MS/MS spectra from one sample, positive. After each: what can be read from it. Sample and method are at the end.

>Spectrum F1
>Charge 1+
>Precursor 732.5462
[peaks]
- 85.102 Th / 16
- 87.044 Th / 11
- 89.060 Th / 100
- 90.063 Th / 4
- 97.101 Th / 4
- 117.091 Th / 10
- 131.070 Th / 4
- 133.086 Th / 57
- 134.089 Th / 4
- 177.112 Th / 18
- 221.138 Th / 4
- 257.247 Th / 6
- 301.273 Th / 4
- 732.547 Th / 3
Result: [M+NH4]+ of C36H74O13; a weak lead is CCCCCCCCCCCCOCCOCCOCCOCCOCCOCCOCCOCCOCCOCCOCCOCCO or something close to it. Likely class: Organooxygen compounds. Confidence 0.55. It comes off at 5.5 min.
Candidates for C36H74O13 [M+NH4]+, with the chance of each: CCCCCCCCCCCCOCCOCCOCCOCCOCCOCCOCCOCCOCCOCCOCCOCCO, p=0.55; something else, p=0.45

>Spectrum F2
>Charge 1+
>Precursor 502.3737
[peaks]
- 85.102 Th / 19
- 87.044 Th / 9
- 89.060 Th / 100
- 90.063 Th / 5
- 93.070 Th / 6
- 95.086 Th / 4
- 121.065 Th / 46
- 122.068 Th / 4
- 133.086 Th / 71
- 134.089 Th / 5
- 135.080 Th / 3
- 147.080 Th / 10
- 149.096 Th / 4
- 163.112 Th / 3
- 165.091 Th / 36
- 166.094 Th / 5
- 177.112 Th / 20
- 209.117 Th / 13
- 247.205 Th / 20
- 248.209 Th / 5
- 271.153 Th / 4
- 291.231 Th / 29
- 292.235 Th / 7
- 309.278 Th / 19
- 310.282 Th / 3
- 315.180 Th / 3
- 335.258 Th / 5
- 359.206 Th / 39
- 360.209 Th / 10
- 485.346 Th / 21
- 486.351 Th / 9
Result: Fragment formulas: 359.206 C18H31O7+, 121.065 C8H9O+. [M+NH4]+ of C27H48O7; a weak lead is CCCCCCCCCc1ccc(OCCOCCOCCOCCOCCOCCO)cc1 or something close to it. Confidence 0.51. It comes off at 5.5 min.
Candidates for C27H48O7 [M+NH4]+, with the chance of each: CCCCCCC(C)(C)c1ccc(OCCOCCOCCOCCOCCOCCO)cc1, p=0.21; CCCCCCCCCc1ccc(OCCOCCOCCOCCOCCOCCO)cc1, p=0.14; something else, p=0.65

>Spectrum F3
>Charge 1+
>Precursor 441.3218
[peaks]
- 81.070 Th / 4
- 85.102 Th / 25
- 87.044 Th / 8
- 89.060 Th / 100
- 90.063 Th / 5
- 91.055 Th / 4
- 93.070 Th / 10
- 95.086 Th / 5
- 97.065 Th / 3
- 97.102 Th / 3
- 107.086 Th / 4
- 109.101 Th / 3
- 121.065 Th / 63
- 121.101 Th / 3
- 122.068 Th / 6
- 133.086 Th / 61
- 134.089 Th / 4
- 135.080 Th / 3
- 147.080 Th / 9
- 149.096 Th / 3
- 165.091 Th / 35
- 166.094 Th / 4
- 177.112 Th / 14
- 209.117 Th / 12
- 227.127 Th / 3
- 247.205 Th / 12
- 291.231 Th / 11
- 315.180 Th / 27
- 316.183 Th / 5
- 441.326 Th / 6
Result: [M+H]+ of C25H44O6; a weak lead is CCCCCCCCCc1ccc(OCCOCCOCCOCCOCCO)cc1 or something close to it. Confidence 0.51. It comes off at 5.5 min.
Candidates for C25H44O6 [M+H]+, with the chance of each: CCCCCCC(C)(C)c1ccc(OCCOCCOCCOCCOCCO)cc1, p=0.23; CCCCCCCCCc1ccc(OCCOCCOCCOCCOCCO)cc1, p=0.22; something else, p=0.55

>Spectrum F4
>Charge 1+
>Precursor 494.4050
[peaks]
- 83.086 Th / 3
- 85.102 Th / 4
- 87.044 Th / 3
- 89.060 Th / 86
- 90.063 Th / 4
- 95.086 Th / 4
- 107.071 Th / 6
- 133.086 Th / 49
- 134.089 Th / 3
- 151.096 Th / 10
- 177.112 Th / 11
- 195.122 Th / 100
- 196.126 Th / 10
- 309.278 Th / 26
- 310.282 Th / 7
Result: Assigned ions: 195.122 C8H19O5+, 151.096 C6H15O4+, 107.071 C4H11O3+, 85.102 C6H13+. C26H56NO7+; most likely C26H52O7 as [M+NH4]+. No structure assigned. Confidence 0.86. It comes off at 5.5 min.
Candidates for C26H52O7 [M+NH4]+, with the chance of each: CCCCCCC(O)CCCCCCCCCCC(=O)OCCOCCOCCOCCO (in silico), p=0.09; CCCCCCCCCCCCCCCCC(O)C(=O)OCCOCCOCCOCCO (in silico), p=0.03; something else, p=0.88

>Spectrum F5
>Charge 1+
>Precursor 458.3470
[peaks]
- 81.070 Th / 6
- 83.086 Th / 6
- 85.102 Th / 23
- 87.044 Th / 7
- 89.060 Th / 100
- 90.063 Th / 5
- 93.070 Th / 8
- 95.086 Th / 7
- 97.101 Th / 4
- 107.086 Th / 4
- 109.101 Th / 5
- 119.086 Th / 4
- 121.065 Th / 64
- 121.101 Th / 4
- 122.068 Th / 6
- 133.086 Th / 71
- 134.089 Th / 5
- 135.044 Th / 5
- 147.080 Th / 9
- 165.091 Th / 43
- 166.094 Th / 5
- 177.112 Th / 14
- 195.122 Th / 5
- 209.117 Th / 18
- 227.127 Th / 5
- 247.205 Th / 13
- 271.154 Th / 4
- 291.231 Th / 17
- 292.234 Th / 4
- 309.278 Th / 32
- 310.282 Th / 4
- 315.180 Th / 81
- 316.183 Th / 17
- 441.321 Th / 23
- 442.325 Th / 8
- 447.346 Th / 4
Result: Peaks explained: 315.180 C16H27O6+, 121.065 C8H9O+. [M+NH4]+ of C25H44O6; a weak lead is CCCCCCCCCc1ccc(OCCOCCOCCOCCOCCO)cc1 or something close to it. Confidence 0.51. It comes off at 5.5 min.
Candidates for C25H44O6 [M+NH4]+, with the chance of each: CCCCCCC(C)(C)c1ccc(OCCOCCOCCOCCOCCO)cc1, p=0.28; CCCCCCCCCc1ccc(OCCOCCOCCOCCOCCO)cc1, p=0.14; something else, p=0.58

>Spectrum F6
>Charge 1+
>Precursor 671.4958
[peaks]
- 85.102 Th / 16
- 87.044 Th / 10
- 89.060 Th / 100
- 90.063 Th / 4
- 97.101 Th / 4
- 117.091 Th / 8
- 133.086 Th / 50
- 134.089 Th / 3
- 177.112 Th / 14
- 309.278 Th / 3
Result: Tentative composition C34H71O12+. Confidence 0.80. It comes off at 5.5 min.

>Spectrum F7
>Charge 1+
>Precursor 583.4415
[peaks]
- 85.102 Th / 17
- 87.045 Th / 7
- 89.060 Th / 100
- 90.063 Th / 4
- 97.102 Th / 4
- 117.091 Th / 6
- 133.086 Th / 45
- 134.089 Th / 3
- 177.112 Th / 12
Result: Likely Polidocanol, CCCCCCCCCCCCOCCOCCOCCOCCOCCOCCOCCOCCOCCO or a close isomer (C30H62O10, [M+H]+). Likely class: Organooxygen compounds. Confidence 0.83. It comes off at 5.5 min.
Candidates for C30H62O10 [M+H]+, with the chance of each: Polidocanol, CCCCCCCCCCCCOCCOCCOCCOCCOCCOCCOCCOCCOCCO, p=0.83; something else, p=0.17

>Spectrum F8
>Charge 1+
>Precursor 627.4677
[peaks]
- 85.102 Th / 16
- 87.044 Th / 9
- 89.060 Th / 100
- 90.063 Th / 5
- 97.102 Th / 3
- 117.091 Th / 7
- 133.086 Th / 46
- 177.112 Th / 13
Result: Fragment formulas: 177.112 C8H17O4+, 89.060 C4H9O2+, 85.102 C6H13+. [M+H]+ of C32H66O11; a weak lead is CCCCCCCCCCCCOCCOCCOCCOCCOCCOCCOCCOCCOCCOCCO or something close to it. Confidence 0.56. It comes off at 5.5 min.
Candidates for C32H66O11 [M+H]+, with the chance of each: CCCCCCCCCCCCOCCOCCOCCOCCOCCOCCOCCOCCOCCOCCO, p=0.56; something else, p=0.44

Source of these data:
Source given for the study: environmental samples
MS platform: Q Exactive
Material: surface swab
Extract: 50% ethanol swab
Setting: roommates apartment
Project: MS Human Habitat Group 4
Keywords: Room, floor, furniture, environment
Accession: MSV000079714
